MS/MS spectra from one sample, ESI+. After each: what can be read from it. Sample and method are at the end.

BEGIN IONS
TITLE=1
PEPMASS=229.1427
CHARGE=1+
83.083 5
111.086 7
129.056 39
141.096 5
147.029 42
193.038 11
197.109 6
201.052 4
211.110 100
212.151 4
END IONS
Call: Best ion formula, uncertain: C12H21O4+. A better scan would help confirm this. Some main peaks are unassigned, so the spectrum may be mixed. RT = 10.4 min

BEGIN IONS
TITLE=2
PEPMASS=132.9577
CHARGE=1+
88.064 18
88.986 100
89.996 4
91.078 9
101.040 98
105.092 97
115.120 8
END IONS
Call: Reads as inorganic or metal-containing ion. A better scan would help confirm this. RT = 10.4 min

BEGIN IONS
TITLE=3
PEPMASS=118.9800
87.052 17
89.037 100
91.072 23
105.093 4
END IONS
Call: Reads as inorganic or metal-containing ion. A better scan would help confirm this. RT = 10.4 min

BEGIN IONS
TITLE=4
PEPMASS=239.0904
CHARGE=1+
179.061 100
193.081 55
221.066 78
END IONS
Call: Best ion formula, uncertain: C12H15O5+. A better scan would help confirm this. Some main peaks are unassigned, so the spectrum may be mixed. RT = 10.4 min

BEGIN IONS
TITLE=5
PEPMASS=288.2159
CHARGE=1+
85.046 39
127.151 17
229.142 100 C12H21O4+
END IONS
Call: Best ion formula, uncertain: C15H30NO4+. A better scan would help confirm this. RT = 10.4 min

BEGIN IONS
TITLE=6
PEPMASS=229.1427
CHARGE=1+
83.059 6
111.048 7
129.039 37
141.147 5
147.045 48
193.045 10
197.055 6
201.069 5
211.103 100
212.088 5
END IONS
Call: Best ion formula, uncertain: C12H21O4+. A better scan would help confirm this. Some main peaks are unassigned, so the spectrum may be mixed. RT = 10.4 min

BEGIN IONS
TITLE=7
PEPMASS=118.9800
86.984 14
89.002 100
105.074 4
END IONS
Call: Reads as inorganic or metal-containing ion. A better scan would help confirm this. RT = 10.4 min

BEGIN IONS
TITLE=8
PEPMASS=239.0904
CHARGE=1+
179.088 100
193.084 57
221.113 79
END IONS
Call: Best ion formula, uncertain: C12H15O5+. A better scan would help confirm this. Some main peaks are unassigned, so the spectrum may be mixed. RT = 10.4 min

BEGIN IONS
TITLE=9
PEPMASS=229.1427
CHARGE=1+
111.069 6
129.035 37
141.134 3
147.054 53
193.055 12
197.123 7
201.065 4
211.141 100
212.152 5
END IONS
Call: Best ion formula, uncertain: C12H21O4+. A better scan would help confirm this. Some main peaks are unassigned, so the spectrum may be mixed. RT = 10.4 min

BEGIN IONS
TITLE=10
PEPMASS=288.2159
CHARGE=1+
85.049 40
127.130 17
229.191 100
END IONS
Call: Ion formula C15H30NO4+; adduct and structure open. A better scan would help confirm this. Some main peaks are unassigned, so the spectrum may be mixed. RT = 10.4 min

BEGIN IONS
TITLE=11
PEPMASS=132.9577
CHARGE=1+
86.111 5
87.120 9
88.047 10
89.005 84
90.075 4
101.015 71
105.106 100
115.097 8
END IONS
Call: Reads as inorganic or metal-containing ion. A better scan would help confirm this. RT = 10.4 min

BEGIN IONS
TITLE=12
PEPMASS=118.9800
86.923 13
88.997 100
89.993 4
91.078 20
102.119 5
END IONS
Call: Reads as inorganic or metal-containing ion. A better scan would help confirm this. RT = 10.4 min

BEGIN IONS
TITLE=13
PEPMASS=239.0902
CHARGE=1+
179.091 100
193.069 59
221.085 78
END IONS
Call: Best ion formula, uncertain: C12H15O5+. A better scan would help confirm this. Some main peaks are unassigned, so the spectrum may be mixed. RT = 10.4 min

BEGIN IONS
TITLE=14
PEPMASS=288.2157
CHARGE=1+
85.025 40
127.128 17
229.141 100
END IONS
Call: Best ion formula, uncertain: C15H30NO4+. A better scan would help confirm this. Some main peaks are unassigned, so the spectrum may be mixed. RT = 10.4 min

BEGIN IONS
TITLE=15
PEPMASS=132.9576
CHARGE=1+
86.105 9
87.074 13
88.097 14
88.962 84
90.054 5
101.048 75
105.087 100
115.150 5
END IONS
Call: Reads as inorganic or metal-containing ion. A better scan would help confirm this. RT = 10.4 min

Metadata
Acquired on: LTQ Orbitrap Velos (Thermo Scientific)
Study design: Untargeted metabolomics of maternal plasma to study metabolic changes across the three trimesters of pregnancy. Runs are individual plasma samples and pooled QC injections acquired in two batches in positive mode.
Run details: run type: pooled QC
Study: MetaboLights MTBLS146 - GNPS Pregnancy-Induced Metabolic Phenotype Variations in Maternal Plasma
